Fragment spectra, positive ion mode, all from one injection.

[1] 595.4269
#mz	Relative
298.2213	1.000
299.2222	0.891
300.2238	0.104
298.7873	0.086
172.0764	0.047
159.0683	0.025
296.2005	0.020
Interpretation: Best ion formula, uncertain: C40H55N2O2+. Much of the strong signal is not assigned to this ion. tR 449 s.

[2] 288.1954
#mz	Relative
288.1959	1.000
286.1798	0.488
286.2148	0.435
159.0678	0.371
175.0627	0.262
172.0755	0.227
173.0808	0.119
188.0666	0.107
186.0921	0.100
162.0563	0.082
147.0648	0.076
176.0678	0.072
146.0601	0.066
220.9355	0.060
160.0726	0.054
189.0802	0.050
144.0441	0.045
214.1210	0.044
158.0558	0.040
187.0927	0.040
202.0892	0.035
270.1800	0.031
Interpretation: Composition C18H26NO2+; not identified further. tR 441 s.

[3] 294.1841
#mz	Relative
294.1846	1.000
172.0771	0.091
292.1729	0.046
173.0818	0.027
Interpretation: Composition C18H25NNaO+; not identified further. Another ion of the same compound would help confirm this. tR 426 s.

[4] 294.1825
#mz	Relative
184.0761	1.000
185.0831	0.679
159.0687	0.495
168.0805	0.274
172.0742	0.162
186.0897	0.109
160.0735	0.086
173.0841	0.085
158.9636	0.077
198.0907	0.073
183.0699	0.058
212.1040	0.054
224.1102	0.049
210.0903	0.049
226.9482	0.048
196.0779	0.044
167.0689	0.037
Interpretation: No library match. Formula candidates: C15H24N3O3+ (score 0.46, explains 68%). tR 448 s.

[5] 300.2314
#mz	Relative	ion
300.2313	1.000	C20H30NO+ precursor
298.2160	0.240
159.0672	0.215	C10H9NO+•
172.0761	0.116	C11H10NO+ (C9H20 lost)
184.0770	0.041
173.0810	0.029
186.0910	0.026	C12H12NO+ (C8H18 lost)
160.0730	0.024
198.0895	0.016
199.0965	0.015
185.0850	0.014
175.0627	0.013
200.1031	0.011
Interpretation: Composition C20H30NO+; not identified further. Likely class: Quinolines and derivatives. tR 479 s.

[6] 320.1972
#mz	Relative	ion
320.1971	1.000	C20H27NNaO+ precursor
159.0660	0.148	C8H10NNaO+•
172.0761	0.086	C11H10NO+ (C9H17Na lost)
198.0932	0.047
160.0744	0.034	C10H10NO+ (C10H17Na lost)
173.0787	0.024
177.0383	0.024
186.0902	0.024	C12H12NO+ (C8H15Na lost)
Interpretation: Tentatively CCCCCCCCC=CCc1cc(=O)c2ccccc2[nH]1 or a related isomer (C20H27NO, [M+Na]+). Likely class: Quinolines and derivatives. Another ion of the same compound would help confirm this. tR 451 s.

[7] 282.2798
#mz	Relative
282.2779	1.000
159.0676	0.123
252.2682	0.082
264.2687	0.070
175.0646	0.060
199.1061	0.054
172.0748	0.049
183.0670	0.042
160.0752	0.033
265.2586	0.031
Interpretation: C18H36NO+; most likely C18H35NO as [M+H]+. No structure assigned. tR 439 s.

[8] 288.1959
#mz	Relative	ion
288.1958	1.000	C18H26NO2+ precursor
286.1811	0.590
286.2168	0.442
175.0625	0.427	C10H9NO2+•
159.0689	0.239	C10H9NO+•
172.0748	0.231	C11H10NO+ (C7H16O lost)
176.0679	0.158
146.0601	0.125	C9H8NO+ (C9H18O lost)
188.0710	0.119	C11H10NO2+ (C7H16 lost)
173.0804	0.108
186.0556	0.098
186.0912	0.092	C12H12NO+ (C6H14O lost)
147.0678	0.076	C9H9NO+•
162.0550	0.071	C9H8NO2+ (C9H18 lost)
174.0561	0.069	C10H8NO2+ (C8H18 lost)
220.9326	0.053
228.1352	0.045
200.1020	0.043
160.0741	0.041
202.0819	0.038
189.0800	0.037
158.0598	0.037	C10H8NO+ (C8H18O lost)
Interpretation: Composition C18H26NO2+; not identified further. Likely class: Quinolines and derivatives. tR 443 s.

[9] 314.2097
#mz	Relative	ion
314.2103	1.000	C20H28NO2+ precursor
159.0669	0.245	C10H9NO+•
172.0741	0.089
158.0601	0.084	C10H8NO+ (C10H20O lost)
216.1023	0.063	C13H14NO2+ (C7H14 lost)
186.0938	0.059
162.0548	0.050	C9H8NO2+ (C11H20 lost)
198.0873	0.045
296.2004	0.043	C20H26NO+ (H2O lost)
200.1060	0.039	C13H14NO+ (C7H14O lost)
188.0704	0.037	C11H10NO2+ (C9H18 lost)
202.0918	0.036
184.0763	0.036	C12H10NO+ (C8H18O lost)
176.0686	0.035
183.0672	0.035	C12H9NO+•
174.0550	0.035	C10H8NO2+ (C10H20 lost)
196.0737	0.033
144.0432	0.030	C9H6NO+ (C11H22O lost)
175.0608	0.029
Interpretation: C20H28NO2+; most likely C20H27NO2 as [M+H]+. No structure assigned. Likely class: Quinolines and derivatives. tR 451 s.
Possible structures for C20H27NO2 [M+H]+ (probability): 2-((Z)-undec-4'-enyl)-4-hydroxyquinoline N-oxide, CCCCCCC=CCCCc1cc(O)c2ccccc2[n+]1[O-]: 0.30; other: 0.70

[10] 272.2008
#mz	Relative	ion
272.2005	1.000	C18H26NO+ precursor
159.0678	0.249	C10H9NO+•
175.0626	0.178
172.0759	0.117	C11H10NO+ (C7H16 lost)
173.0791	0.039
270.1856	0.029
160.0721	0.027
188.0680	0.026
147.0659	0.024
186.0891	0.020
176.0678	0.020
189.0765	0.018
146.0602	0.016	C9H8NO+ (C9H18 lost)
202.0822	0.014
Interpretation: Best ion formula, uncertain: C18H26NO+. This spectrum alone may not be enough to confirm it. tR 456 s.
Possible structures for C18H25NO [M+H]+ (probability): 2-Nonylquinolin-4(1h)-One, CCCCCCCCCc1cc(=O)c2ccccc2[nH]1: 0.15; 3-methyl-2-octyl-1H-quinolin-4-one, CCCCCCCCc1[nH]c2ccccc2c(=O)c1C: 0.09; other: 0.76

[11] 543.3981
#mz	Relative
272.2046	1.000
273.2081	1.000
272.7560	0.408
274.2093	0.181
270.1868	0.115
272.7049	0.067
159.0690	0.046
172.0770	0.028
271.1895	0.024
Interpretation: Best ion formula, uncertain: C36H51N2O2+. Much of the strong signal is not assigned to this ion. tR 426 s.

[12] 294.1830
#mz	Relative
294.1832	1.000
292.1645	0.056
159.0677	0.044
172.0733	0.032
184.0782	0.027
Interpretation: Composition C18H25NNaO+; not identified further. Another ion of the same compound would help confirm this. tR 425 s.

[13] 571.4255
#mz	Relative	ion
286.2168	1.000	C19H28NO+
288.1952	0.208	C18H26NO2+
287.2190	0.208
298.2166	0.190	C20H28NO+
272.2008	0.077	C18H26NO+
299.2197	0.058
284.1994	0.046	C19H26NO+
Interpretation: C38H55N2O2+; most likely C19H27NO as [2M+H]+. No structure assigned. Likely class: Quinolines and derivatives. Another ion of the same compound would help confirm this. tR 456 s.

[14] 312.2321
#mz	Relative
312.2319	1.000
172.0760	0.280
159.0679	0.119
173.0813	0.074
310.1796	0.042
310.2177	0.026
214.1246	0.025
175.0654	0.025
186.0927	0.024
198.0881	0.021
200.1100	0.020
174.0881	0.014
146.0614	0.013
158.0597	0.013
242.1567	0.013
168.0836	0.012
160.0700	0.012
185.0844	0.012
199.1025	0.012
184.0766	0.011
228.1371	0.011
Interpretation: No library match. Formula candidates: C21H30NO+ (score 0.76, explains 43%). The first would be C21H29NO as [M+H]+. If C21H30NO+: assigned ions: 172.0760 C11H10NO+, 158.0597 C10H8NO+. tR 474 s.

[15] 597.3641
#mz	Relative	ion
298.2154	1.000
310.1755	0.311	C18H25NNaO2+
299.2179	0.220
311.1797	0.126
314.2085	0.066	C18H29NNaO2+
530.1049	0.054
462.1199	0.049
Interpretation: C36H50N2NaO4+; most likely C18H25NO2 as [2M+Na]+. No structure assigned. Likely class: Quinolines and derivatives. Another ion of the same compound would help confirm this. tR 465 s.

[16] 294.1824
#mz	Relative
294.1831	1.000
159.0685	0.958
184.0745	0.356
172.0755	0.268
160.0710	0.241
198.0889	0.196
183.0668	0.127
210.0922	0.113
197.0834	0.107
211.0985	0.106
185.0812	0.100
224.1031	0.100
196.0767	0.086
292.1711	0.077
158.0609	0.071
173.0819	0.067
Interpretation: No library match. Formula candidates: C15H24N3O3+ (score 0.51, explains 60%). The first would be C15H23N3O3 as [M+H]+. If C15H24N3O3+: fragments: 224.1031 C10H14N3O3+, 184.0745 C12H10NO+, 158.0609 C10H8NO+. tR 438 s.

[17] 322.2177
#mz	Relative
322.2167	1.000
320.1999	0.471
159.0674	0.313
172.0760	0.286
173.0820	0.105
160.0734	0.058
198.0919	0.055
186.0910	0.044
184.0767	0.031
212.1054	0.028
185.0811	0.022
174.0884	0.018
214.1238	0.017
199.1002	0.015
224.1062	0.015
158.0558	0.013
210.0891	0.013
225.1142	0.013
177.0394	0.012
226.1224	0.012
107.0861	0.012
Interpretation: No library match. Formula candidates: C22H28NO+ (score 0.89, explains 81%). The first would be C22H27NO as [M+H]+. If C22H28NO+: main product ions: 212.1054 C14H14NO+, 198.0919 C13H12NO+, 186.0910 C12H12NO+, 184.0767 C12H10NO+, 172.0760 C11H10NO+. tR 449 s.

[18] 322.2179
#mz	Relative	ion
322.2171	1.000	C22H28NO+ precursor
159.0684	0.302	C10H9NO+•
172.0756	0.236	C11H10NO+ (C11H18 lost)
173.0818	0.072
198.0905	0.048	C13H12NO+ (C9H16 lost)
160.0721	0.038
186.0903	0.037	C12H12NO+ (C10H16 lost)
184.0751	0.034	C12H10NO+ (C10H18 lost)
320.1985	0.028
212.1084	0.023	C14H14NO+ (C8H14 lost)
199.0969	0.019
238.1203	0.016
185.0816	0.016
214.1245	0.016
210.0893	0.012
226.1218	0.011
177.0435	0.011
158.0582	0.010
254.1512	0.010
130.0642	0.010
240.1425	0.010
266.1548	0.009
Interpretation: Best ion formula, uncertain: C22H28NO+. tR 447 s.
Possible structures for C22H27NO [M+H]+ (probability): CCC=CCC=CCC=CCCCc1cc(=O)c2ccccc2[nH]1 (in silico): 0.21; other: 0.79

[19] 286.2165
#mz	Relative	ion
286.2171	1.000	C19H28NO+ precursor
159.0678	0.106	C10H9NO+•
172.0755	0.082	C11H10NO+ (C8H18 lost)
173.0815	0.018
186.0911	0.014	C12H12NO+ (C7H16 lost)
284.1988	0.014
160.0725	0.012
198.0910	0.007
175.0608	0.007
Interpretation: Tentatively 2-Decyl-1H-quinolin-4-one, CCCCCCCCCCc1cc(=O)c2ccccc2[nH]1 or a related isomer (C19H27NO, [M+H]+). Likely class: Quinolines and derivatives. tR 450 s.
Possible structures for C19H27NO [M+H]+ (probability): 2-Decyl-1H-quinolin-4-one, CCCCCCCCCCc1cc(=O)c2ccccc2[nH]1: 0.54; other: 0.46

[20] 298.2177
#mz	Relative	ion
298.2173	1.000	C20H28NO+ precursor
159.0681	0.260	C10H9NO+•
172.0760	0.240	C11H10NO+ (C9H18 lost)
173.0812	0.062
160.0733	0.038
186.0904	0.025	C12H12NO+ (C8H16 lost)
184.0753	0.018	C12H10NO+ (C8H18 lost)
296.1978	0.015
198.0902	0.015	C13H12NO+ (C7H16 lost)
185.0833	0.011
158.0600	0.011	C10H8NO+ (C10H20 lost)
199.0985	0.008
200.1056	0.008
187.0947	0.008
228.1377	0.005
Interpretation: Tentatively CCCCCCCCC=CCc1cc(=O)c2ccccc2[nH]1 or a related isomer (C20H27NO, [M+H]+). Likely class: Quinolines and derivatives. tR 465 s.
Possible structures for C20H27NO [M+H]+ (probability): CCCCCCCCC=CCc1cc(=O)c2ccccc2[nH]1: 0.40; 2-[(E)-dec-1-enyl]-1-methylquinolin-4-one, CCCCCCCCC=Cc1cc(=O)c2ccccc2n1C: 0.06; 2-octyl-1-prop-1-enylquinolin-4-one, CC=Cn1c(CCCCCCCC)cc(=O)c2ccccc21: 0.04; other: 0.50

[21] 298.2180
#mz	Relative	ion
298.2176	1.000	C20H28NO+ precursor
159.0687	0.225	C10H9NO+•
172.0766	0.213	C11H10NO+ (C9H18 lost)
173.0826	0.061
160.0728	0.036
296.2011	0.029
186.0912	0.023	C12H12NO+ (C8H16 lost)
184.0761	0.019	C12H10NO+ (C8H18 lost)
198.0906	0.018	C13H12NO+ (C7H16 lost)
199.0995	0.014
200.1079	0.010	C13H14NO+ (C7H14 lost)
158.0609	0.009
146.0574	0.009
185.0823	0.008
183.0668	0.008
174.0856	0.007
210.0892	0.007
212.1041	0.007
196.0740	0.007
228.1398	0.006
160.0386	0.006
161.0782	0.005
Interpretation: Tentatively CCCCCCCCC=CCc1cc(=O)c2ccccc2[nH]1 or a related isomer (C20H27NO, [M+H]+). Likely class: Quinolines and derivatives. tR 467 s.
Possible structures for C20H27NO [M+H]+ (probability): CCCCCCCCC=CCc1cc(=O)c2ccccc2[nH]1: 0.39; 2-[(E)-dec-1-enyl]-1-methylquinolin-4-one, CCCCCCCCC=Cc1cc(=O)c2ccccc2n1C: 0.06; 2-octyl-1-prop-1-enylquinolin-4-one, CC=Cn1c(CCCCCCCC)cc(=O)c2ccccc21: 0.04; other: 0.51

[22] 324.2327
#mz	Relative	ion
324.2328	1.000	C22H30NO+ precursor
159.0683	0.263	C10H9NO+•
172.0763	0.183	C11H10NO+ (C11H20 lost)
173.0810	0.055
198.0917	0.046	C13H12NO+ (C9H18 lost)
160.0729	0.033
186.0904	0.027	C12H12NO+ (C10H18 lost)
212.1079	0.027	C14H14NO+ (C8H16 lost)
213.1129	0.020
184.0751	0.018	C12H10NO+ (C10H20 lost)
226.1209	0.017	C15H16NO+ (C7H14 lost)
185.0828	0.015
160.0381	0.014
224.1093	0.013
199.0976	0.013
158.0599	0.013	C10H8NO+ (C12H22 lost)
174.0856	0.010
161.0751	0.010
187.0963	0.009
322.2190	0.009
197.0802	0.009
130.0649	0.009
Interpretation: Best ion formula, uncertain: C22H30NO+. tR 471 s.

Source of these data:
Listed for the study as a whole: Pseudomonas, Stenotrophomonas, Achromobacter
Instrument: maXis
Run details: material: bacterial culture; health: cystic fibrosis lung isolate
Dataset: MicrobialIsolates CFlungs
Repository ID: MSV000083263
